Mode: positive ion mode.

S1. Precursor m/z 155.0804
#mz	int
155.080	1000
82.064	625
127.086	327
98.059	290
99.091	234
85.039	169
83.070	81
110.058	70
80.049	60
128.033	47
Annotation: [M+H]+ of C7H10N2O2; probably Cyclo-prolylglycine, O=C1NCC(=O)N2CCCC12 or a near isomer. (p = 0.80). Eluted at 0.9 min.
Candidates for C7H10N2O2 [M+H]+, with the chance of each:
80% Cyclo-prolylglycine, O=C1NCC(=O)N2CCCC12
8% 3-prop-2-enylpiperazine-2,5-dione, C=CCC1NC(=O)CNC1=O
12% something else
Assigned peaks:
155.080 C7H11N2O2+ (precursor)
127.086 C6H11N2O+ (CO lost)
99.091 C5H11N2+ (C2O2 lost)
98.059 C5H8NO+ (C2H3NO lost)
85.039 C3H5N2O+ (C4H6O lost)
82.064 C5H8N+ (C2H3NO2 lost)
80.049 C5H6N+ (C2H5NO2 lost)

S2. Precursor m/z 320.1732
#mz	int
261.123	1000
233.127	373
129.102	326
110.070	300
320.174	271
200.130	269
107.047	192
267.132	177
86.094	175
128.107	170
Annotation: Best ion formula, uncertain: C15H22N5O3+. This scan alone may not settle the call. (p = 0.71). Eluted at 1.0 min.
Candidates, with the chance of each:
25% N=C(N)NCCCC1NC(=O)C(Cc2ccc(O)cc2)NC1=O as [M+H]+
6% Kyotorphin, N=C(N)NCCCC(NC(=O)C(N)Cc1ccc(O)cc1)C(=O)O as [M+H-H2O]+
69% something else
Assigned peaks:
320.174 C15H22N5O3+ (precursor)
267.132 C11H17N5O3+•
261.123 C14H17N2O3+ (CH5N3 lost)
233.127 C11H15N5O+•
200.130 C13H16N2+•
129.102 C6H13N2O+
128.107 C7H14NO+
110.070 C5H8N3+

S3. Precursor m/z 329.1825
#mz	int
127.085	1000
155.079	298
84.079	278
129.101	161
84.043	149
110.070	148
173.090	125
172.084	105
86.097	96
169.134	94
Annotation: Best ion formula, uncertain: C14H25N4O5+. This scan alone may not settle the call. Eluted at 1.0 min.

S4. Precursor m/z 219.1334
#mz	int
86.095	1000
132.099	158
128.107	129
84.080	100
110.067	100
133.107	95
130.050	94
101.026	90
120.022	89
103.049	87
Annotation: C9H19N2O4+; most likely C9H18N2O4 as [M+H]+. No structure assigned. This scan alone may not settle the call. (p = 0.86). Eluted at 1.0 min.
Candidates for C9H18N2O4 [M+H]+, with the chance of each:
18% Serylleucine, CC(C)CC(NC(=O)C(N)CO)C(=O)O
6% Ser-Ile, CCC(C)C(NC(=O)C(N)CO)C(=O)O
5% CC(C)CC(NC(=O)C(O)CN)C(=O)O
71% something else
Assigned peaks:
130.050 C5H8NO3+ (C4H11NO lost)
128.107 C7H14NO+ (C2H5NO3 lost)
103.049 C3H7N2O2+
86.095 C5H12N+
84.080 C5H10N+

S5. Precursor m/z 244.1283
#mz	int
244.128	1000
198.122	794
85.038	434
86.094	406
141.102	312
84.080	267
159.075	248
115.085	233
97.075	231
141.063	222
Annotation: The ion is C10H18N3O4+. This scan alone may not settle the call. Eluted at 1.1 min.

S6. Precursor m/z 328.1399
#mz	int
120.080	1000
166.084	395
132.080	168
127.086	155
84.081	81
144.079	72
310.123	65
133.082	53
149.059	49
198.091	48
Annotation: The ion is C15H22NO7+. This scan alone may not settle the call. Eluted at 1.1 min.

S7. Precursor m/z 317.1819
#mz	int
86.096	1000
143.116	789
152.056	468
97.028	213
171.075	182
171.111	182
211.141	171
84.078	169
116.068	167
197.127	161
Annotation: The ion is C13H25N4O5+. This scan alone may not settle the call. Eluted at 1.1 min.

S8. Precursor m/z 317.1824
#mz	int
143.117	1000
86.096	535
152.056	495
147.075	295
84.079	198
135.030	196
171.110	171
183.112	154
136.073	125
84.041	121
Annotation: C13H25N4O5+; most likely C13H24N4O5 as [M+H]+. No structure assigned. This scan alone may not settle the call. (p = 0.85). Eluted at 1.2 min.
Candidates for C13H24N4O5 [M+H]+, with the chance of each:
14% Gly-Leu-Gln, CC(C)CC(NC(=O)CN)C(=O)NC(CCC(N)=O)C(=O)O
10% Gly-Ile-Gln, CCC(C)C(NC(=O)CN)C(=O)NC(CCC(N)=O)C(=O)O
76% something else
Assigned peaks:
183.112 C9H15N2O2+
152.056 C4H10NO5+
143.117 C7H15N2O+
86.096 C5H12N+

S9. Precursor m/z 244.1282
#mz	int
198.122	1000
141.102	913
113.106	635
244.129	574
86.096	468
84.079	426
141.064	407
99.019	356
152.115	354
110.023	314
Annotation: Best ion formula, uncertain: C10H18N3O4+. This scan alone may not settle the call. Eluted at 1.2 min.

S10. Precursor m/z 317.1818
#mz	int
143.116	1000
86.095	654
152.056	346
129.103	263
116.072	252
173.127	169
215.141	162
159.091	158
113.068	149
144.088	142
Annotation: The ion is C13H25N4O5+. This scan alone may not settle the call. Eluted at 1.2 min.

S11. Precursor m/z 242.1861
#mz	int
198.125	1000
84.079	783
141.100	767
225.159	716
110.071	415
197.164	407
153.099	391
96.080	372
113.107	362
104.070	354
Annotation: Best ion formula, uncertain: C12H24N3O2+. This scan alone may not settle the call. Eluted at 1.2 min.

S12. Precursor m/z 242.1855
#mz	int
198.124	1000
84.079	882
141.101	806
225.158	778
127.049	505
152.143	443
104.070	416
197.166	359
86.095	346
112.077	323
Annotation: Best ion formula, uncertain: C12H24N3O2+. This scan alone may not settle the call. Eluted at 1.2 min.

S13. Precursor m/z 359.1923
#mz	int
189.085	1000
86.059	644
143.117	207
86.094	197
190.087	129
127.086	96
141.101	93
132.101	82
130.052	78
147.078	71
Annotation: C15H27N4O6+; most likely C15H26N4O6 as [M+H]+. No structure assigned. Eluted at 1.2 min.

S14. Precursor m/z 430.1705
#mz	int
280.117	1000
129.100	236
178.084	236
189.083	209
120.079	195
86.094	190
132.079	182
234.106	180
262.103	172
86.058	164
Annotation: C19H28NO10+; most likely C19H27NO10 as [M+H]+. No structure assigned. This scan alone may not settle the call. (p = 0.91). Eluted at 1.2 min.
Assigned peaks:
280.117 C14H18NO5+

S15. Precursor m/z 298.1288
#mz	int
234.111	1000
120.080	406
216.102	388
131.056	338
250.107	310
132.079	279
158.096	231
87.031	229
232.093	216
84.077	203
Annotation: C14H20NO6+; most likely C14H19NO6 as [M+H]+. No structure assigned. (p = 0.89). Eluted at 1.2 min.
Candidates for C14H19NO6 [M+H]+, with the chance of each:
22% O=C(O)C(Cc1ccccc1)NCC(=O)C(O)C(O)CO
10% O=C(O)C(Cc1ccccc1)NCC1(O)OCC(O)C1O
3% O=CC(NC(Cc1ccccc1)C(=O)O)C(O)C(O)CO (in silico)
65% something else
Assigned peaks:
250.107 C13H16NO4+ (CH4O2 lost)
216.102 C13H14NO2+ (CH6O4 lost)
158.096 C11H12N+
120.080 C8H10N+

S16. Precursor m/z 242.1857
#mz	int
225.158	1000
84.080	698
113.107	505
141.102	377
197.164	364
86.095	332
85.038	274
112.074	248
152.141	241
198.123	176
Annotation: C12H24N3O2+; most likely C12H23N3O2 as [M+H]+. No structure assigned. (p = 0.84). Eluted at 1.3 min.
Candidates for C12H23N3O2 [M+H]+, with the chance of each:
27% 3-(4-aminobutyl)-6-(2-methylpropyl)piperazine-2,5-dione, CC(C)CC1NC(=O)C(CCCCN)NC1=O
8% 3-(4-aminobutyl)-6-[(2S)-butan-2-yl]piperazine-2,5-dione, CCC(C)C1NC(=O)C(CCCCN)NC1=O (in silico)
65% something else
Assigned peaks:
198.123 C9H16N3O2+ (C3H8 lost)
197.164 C11H21N2O+ (CH3NO lost)
141.102 C7H13N2O+
113.107 C6H13N2+
84.080 C5H10N+

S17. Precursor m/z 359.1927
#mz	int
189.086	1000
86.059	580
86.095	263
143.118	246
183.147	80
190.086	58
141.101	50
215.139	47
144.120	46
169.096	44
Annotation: Best ion formula, uncertain: C15H27N4O6+. This scan alone may not settle the call. Eluted at 1.3 min.

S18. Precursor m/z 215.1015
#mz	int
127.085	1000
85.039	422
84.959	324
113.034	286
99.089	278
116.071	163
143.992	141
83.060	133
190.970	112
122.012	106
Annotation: The ion is C9H15N2O4+. This scan alone may not settle the call. Eluted at 1.3 min.

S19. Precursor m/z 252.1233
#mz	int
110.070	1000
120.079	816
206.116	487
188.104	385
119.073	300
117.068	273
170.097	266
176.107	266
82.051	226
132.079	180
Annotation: Best ion formula, uncertain: C13H18NO4+. This scan alone may not settle the call. Eluted at 1.3 min.

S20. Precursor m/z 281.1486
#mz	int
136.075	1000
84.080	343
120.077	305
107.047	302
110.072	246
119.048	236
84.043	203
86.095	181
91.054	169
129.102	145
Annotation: C14H21N2O4+; most likely C14H20N2O4 as [M+H]+. No structure assigned. (p = 0.71). Eluted at 1.4 min.
Assigned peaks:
136.075 C8H10NO+
129.102 C6H13N2O+
91.054 C7H7+
84.080 C5H10N+

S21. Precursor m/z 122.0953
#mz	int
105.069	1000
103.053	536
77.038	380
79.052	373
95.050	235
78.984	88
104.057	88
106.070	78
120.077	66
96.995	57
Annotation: Neutral losses: NH3 to 105.069, C2H7N to 77.038. Fragments with one fitting formula: 77.038 C6H5+. No formula scored well. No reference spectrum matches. Eluted at 1.4 min.

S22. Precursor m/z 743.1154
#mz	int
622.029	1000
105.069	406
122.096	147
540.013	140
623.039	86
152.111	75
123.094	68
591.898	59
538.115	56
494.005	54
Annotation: Fragments with one fitting formula: 122.096 C8H12N+, 105.069 C8H9+. No formula scored well. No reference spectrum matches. Eluted at 1.4 min.

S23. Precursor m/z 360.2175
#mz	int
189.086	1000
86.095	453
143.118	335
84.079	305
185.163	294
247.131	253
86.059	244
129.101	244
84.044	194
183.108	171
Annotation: Best ion formula, uncertain: C21H30NO4+. This scan alone may not settle the call. Some main peaks are unassigned, so the spectrum may be mixed. Eluted at 1.5 min.

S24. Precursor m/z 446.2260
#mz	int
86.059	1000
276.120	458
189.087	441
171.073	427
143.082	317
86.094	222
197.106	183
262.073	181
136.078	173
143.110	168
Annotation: C18H32N5O8+; most likely C18H31N5O8 as [M+H]+. No structure assigned. This scan alone may not settle the call. (p = 0.72). Eluted at 1.5 min.
Assigned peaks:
197.106 C13H13N2+
189.087 C7H13N2O4+
143.082 C6H11N2O2+

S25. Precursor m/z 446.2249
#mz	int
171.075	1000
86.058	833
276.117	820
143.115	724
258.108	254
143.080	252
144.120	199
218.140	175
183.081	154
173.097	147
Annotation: C18H32N5O8+; most likely C18H31N5O8 as [M+H]+. No structure assigned. This scan alone may not settle the call. (p = 0.84). Eluted at 1.6 min.
Assigned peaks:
258.108 C10H16N3O5+
218.140 C11H16N5+
183.081 C13H11O+
173.097 C12H13O+
171.075 C5H9N5O2+•

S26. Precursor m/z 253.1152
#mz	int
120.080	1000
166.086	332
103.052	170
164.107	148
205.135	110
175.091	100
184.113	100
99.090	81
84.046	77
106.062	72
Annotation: No formula scored well. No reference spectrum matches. Eluted at 1.6 min.

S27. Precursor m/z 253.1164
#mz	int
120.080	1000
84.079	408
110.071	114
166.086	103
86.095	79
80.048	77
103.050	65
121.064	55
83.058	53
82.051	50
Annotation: Fragments with one fitting formula: 120.080 C8H10N+, 110.071 C5H8N3+, 103.050 C3H7N2O2+. No formula scored well. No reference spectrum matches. Eluted at 1.6 min.

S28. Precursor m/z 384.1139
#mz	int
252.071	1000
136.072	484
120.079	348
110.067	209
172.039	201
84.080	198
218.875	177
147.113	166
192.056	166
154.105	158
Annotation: The ion is C14H18N5O8+. This scan alone may not settle the call. Eluted at 1.7 min.

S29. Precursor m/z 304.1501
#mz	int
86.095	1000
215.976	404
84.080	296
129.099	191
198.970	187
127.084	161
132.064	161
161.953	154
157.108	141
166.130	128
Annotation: The ion is C12H22N3O6+. This scan alone may not settle the call. Eluted at 1.7 min.

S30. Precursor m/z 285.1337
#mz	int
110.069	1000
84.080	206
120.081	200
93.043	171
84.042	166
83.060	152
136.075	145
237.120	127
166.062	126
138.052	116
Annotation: Best ion formula, uncertain: C15H17N4O2+. This scan alone may not settle the call. Some main peaks are unassigned, so the spectrum may be mixed. Eluted at 1.8 min.

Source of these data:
Mass spectrometer: maXis
Study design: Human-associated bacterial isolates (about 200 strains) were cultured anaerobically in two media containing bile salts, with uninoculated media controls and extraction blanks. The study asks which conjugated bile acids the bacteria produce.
Run details: run type: medium control; medium: fecal culture medium with bile salts; time: 72 h anaerobic incubation; extract: methanol; strain: Bacteroides caccae CL03T12C61; method: polar C18 reverse phase, positive ESI, maXis Q-ToF
Dataset: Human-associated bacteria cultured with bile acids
